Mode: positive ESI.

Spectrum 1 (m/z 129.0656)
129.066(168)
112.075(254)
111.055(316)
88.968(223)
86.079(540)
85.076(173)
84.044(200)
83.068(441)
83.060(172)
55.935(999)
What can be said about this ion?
Ion C5H9N2O2+, likely [M+H]+ of C5H8N2O2; structure open. Retention 137 s.

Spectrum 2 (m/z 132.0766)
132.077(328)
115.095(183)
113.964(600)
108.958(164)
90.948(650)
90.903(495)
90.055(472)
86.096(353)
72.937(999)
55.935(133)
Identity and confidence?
Ion formula C4H10N3O2+; adduct and structure open. Much of the strong signal is not assigned to this ion. Retention 141 s.

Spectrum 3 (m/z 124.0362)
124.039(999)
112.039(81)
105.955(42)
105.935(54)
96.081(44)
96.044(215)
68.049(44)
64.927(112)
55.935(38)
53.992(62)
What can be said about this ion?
Ion C6H6NO2+, likely [M+H]+ of C6H5NO2; structure open. Retention 142 s.

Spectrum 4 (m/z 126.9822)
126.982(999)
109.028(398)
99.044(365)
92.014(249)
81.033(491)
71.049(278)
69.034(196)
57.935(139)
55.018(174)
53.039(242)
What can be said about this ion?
Ion formula probably C3H4NaO2S+. Another ion of the same compound would help confirm this. Retention 143 s.

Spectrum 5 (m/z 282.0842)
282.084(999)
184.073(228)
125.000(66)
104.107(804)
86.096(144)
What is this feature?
Low-mass fragments fit 104.107 C5H14NO+, 86.096 C5H12N+. Tentative formulas, best first: C8H17N3O6P+ (86% of fragment height). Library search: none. Retention 149 s.

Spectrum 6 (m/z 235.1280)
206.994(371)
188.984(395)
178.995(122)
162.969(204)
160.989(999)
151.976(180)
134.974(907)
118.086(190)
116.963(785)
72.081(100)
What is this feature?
Low-mass fragments fit 118.086 C5H12NO2+, 72.081 C4H10N+. Formula: undetermined. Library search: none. Retention 159 s.

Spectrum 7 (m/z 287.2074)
225.036(31)
209.091(26)
190.067(27)
171.149(57) = C9H19N2O+
158.117(999) = C8H16NO2+
130.097(202) = C5H12N3O+
112.087(23)
100.075(26)
70.065(25)
Identity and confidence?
Ion formula probably C13H27N4O3+. Confidence 0.54. Retention 161 s.

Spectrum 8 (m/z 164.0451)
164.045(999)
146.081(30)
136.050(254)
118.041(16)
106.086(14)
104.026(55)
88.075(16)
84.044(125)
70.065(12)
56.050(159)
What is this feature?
Ion C7H6N3O2+, likely [M+H]+ of C7H5N3O2; structure open. Retention 161 s.

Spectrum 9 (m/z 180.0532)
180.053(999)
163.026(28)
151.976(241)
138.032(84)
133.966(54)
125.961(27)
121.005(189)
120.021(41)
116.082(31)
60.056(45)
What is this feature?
Neutral losses: NH3 to 163.026. Low-mass fragments fit 116.082 C4H10N3O+. Formula: undetermined. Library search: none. Retention 163 s.

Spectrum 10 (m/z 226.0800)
226.080(999) = C7H13N3NaO4+ precursor
209.053(585) = C7H10N2NaO4+
198.084(283) = C6H13N3NaO3+
180.113(62)
173.092(112) = C7H13N2O3+
152.079(239) = C5H11N3NaO+
141.978(615)
138.052(92) = C5H9NNaO2+
118.962(69)
117.987(66)
Identity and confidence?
Ion formula C7H13N3NaO4+; adduct and structure open. Class: Carboxylic acids and derivatives. Confidence 0.99. Retention 165 s.

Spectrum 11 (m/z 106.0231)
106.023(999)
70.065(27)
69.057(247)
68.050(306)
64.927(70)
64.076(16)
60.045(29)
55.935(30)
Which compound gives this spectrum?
Formula: undetermined. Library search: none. Retention 165 s.

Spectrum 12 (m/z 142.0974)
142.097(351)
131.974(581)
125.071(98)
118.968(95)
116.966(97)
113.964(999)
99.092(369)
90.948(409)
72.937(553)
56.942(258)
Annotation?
Reads as inorganic or metal-containing ion. Confidence 0.80. Retention 165 s.

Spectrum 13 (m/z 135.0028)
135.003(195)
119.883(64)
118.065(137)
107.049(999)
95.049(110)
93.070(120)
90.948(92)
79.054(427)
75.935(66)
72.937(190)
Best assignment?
Formula: undetermined. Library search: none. Retention 166 s.

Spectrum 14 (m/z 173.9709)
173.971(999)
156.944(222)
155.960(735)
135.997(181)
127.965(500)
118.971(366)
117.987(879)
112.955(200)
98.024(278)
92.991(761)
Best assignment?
Reads as inorganic or metal-containing ion. Confidence 0.80. Retention 167 s.

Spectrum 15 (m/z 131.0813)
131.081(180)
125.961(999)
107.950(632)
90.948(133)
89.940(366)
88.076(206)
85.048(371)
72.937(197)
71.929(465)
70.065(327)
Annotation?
Ion formula C5H11N2O2+; adduct and structure open. Another ion of the same compound would help confirm this. Much of the strong signal is not assigned to this ion. Retention 168 s.

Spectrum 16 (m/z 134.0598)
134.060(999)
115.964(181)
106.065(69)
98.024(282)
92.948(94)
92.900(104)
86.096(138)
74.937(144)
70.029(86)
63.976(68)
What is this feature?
Ion formula probably C8H8NO+. Retention 169 s.

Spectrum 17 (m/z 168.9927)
168.993(221) = C4H7Cl2N2O+ precursor
151.966(999) = C4H4Cl2NO+
146.960(37)
133.016(583) = C4H6ClN2O+
123.972(401) = C3H4Cl2N+
115.990(838)
108.961(60) = C3H3Cl2+
105.022(46) = C3H6ClN2+
99.055(100) = C4H7N2O+
97.040(222)
What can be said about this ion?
Ion C4H7Cl2N2O+, likely [M+H]+ of C4H6Cl2N2O; structure open. Confidence 0.71. Retention 169 s.

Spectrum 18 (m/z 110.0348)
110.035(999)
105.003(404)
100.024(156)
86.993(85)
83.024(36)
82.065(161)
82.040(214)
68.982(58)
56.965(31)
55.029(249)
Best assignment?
Ion formula C4H4N3O+; adduct and structure open. Another ion of the same compound would help confirm this. Retention 181 s.

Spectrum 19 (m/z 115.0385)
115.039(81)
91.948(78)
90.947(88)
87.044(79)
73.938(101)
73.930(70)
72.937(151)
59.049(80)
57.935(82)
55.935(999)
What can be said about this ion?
Ion formula probably C5H7O3+. A better scan would help confirm this. Much of the strong signal is not assigned to this ion. Retention 181 s.

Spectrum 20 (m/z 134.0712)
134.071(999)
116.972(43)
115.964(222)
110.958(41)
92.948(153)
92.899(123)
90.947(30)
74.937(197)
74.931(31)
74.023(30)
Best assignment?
Reads as inorganic or metal-containing ion. Confidence 0.80. Retention 185 s.

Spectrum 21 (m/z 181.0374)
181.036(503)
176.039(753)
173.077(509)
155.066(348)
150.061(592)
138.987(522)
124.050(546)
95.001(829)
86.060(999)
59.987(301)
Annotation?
Low-mass fragments fit 86.060 C4H8NO+. Formula: undetermined. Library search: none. Retention 187 s.

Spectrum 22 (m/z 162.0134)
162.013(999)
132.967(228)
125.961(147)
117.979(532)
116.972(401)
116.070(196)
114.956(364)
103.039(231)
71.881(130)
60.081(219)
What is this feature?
Formula: undetermined. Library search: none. Retention 188 s.

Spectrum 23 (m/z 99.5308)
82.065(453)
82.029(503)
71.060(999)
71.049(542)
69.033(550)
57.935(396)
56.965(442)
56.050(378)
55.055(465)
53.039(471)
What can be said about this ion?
Formula: undetermined. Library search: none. Retention 192 s.

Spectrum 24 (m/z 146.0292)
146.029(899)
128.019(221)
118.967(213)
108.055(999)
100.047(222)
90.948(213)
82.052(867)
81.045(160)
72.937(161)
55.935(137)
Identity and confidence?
Neutral losses: H2O to 128.019. Formula: undetermined. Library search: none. Retention 197 s.

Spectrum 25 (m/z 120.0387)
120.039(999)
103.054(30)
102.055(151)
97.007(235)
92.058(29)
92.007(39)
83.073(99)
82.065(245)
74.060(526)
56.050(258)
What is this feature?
Formula: undetermined. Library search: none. Retention 203 s.

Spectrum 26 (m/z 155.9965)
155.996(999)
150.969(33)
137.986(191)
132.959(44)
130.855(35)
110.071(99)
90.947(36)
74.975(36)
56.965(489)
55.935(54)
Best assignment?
Reads as inorganic or metal-containing ion. Confidence 0.80. Retention 213 s.

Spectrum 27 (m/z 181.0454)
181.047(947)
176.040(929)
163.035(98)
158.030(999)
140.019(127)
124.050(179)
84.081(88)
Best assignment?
Formula: undetermined. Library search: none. Retention 216 s.

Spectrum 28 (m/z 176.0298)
131.996(68)
125.002(115)
94.933(44)
90.947(49)
90.018(937) = C2H4NO3+
87.019(999) = C2H3N2O2+
67.030(46) = C3H3N2+
61.979(176)
53.939(41)
51.995(61)
Which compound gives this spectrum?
Ion formula probably C4H6N3O5+. Possibly formed in the source. Confidence 0.72. Retention 230 s.

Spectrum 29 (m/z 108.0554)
108.055(676) = C5H6N3+ precursor
99.055(55)
90.948(79)
89.940(207)
81.070(36)
81.045(999) = C4H5N2+
80.049(87)
72.937(131)
71.929(360)
54.034(27)
What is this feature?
Ion C5H6N3+, likely [M+H]+ of C5H5N3; structure open. Confidence 0.89. Retention 238 s.
Candidates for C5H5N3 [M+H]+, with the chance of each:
- 2-(1H-pyrazol-5-yl)acetonitrile, N#CCc1ccn[nH]1, p=7%
- 2-(1H-imidazol-5-yl)acetonitrile, N#CCc1cnc[nH]1, p=7%
- something else, p=86%

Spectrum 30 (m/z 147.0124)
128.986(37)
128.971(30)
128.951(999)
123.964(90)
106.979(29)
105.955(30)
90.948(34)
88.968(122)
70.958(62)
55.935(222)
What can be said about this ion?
Reads as inorganic or metal-containing ion. Confidence 0.80. Retention 246 s.

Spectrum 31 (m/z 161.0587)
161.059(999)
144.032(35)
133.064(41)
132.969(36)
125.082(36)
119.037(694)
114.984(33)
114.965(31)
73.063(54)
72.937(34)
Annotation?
Low-mass fragments fit 125.082 C5H9N4+. Tentative formulas, best first: C5H10ClN4+ (43% of fragment height). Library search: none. Retention 268 s.

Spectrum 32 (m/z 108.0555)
108.055(560) = C5H6N3+ precursor
99.055(40)
91.054(40)
90.948(61)
89.940(220)
81.070(80)
81.045(999) = C4H5N2+
80.049(76)
72.937(132)
71.929(428)
Identity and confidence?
Ion C5H6N3+, likely [M+H]+ of C5H5N3; structure open. Confidence 0.89. Retention 272 s.
Candidates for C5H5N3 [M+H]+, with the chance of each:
- 2-(1H-pyrazol-5-yl)acetonitrile, N#CCc1ccn[nH]1, p=7%
- 2-(1H-imidazol-5-yl)acetonitrile, N#CCc1cnc[nH]1, p=7%
- something else, p=86%

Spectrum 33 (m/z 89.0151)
89.015(216) = C4H6Cl+ precursor
72.081(155)
72.044(95)
71.069(81)
70.958(179)
70.942(159)
61.028(75)
60.958(103)
55.935(89)
53.039(999) = C4H5+
What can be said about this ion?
Ion C4H6Cl+, likely [M+H]+ of C4H5Cl; structure open. Confidence 0.75. Retention 286 s.
Candidates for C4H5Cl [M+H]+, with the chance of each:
- Chloroprene, C=CC(=C)Cl, p=18%
- 1-(chloromethyl)cyclopropene, ClCC1=CC1, p=11%
- 1-chloro-2-methylcyclopropene, CC1=C(Cl)C1, p=9%
- 1-chlorobut-2-yne, CC#CCCl, p=8%
- 3-chlorocyclobutene, ClC1C=CC1, p=6%
- something else, p=48%

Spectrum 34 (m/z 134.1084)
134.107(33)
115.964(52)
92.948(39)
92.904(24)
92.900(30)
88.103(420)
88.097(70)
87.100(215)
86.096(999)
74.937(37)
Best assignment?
Ion C6H14NO2+, likely [M+H]+ of C6H13NO2; structure open. Class: Carboxylic acids and derivatives. What was isolated is the M+2 isotope of that ion. Confidence 0.82. Retention 296 s.

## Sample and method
Sample origin: Homo sapiens
Material: serum
Method: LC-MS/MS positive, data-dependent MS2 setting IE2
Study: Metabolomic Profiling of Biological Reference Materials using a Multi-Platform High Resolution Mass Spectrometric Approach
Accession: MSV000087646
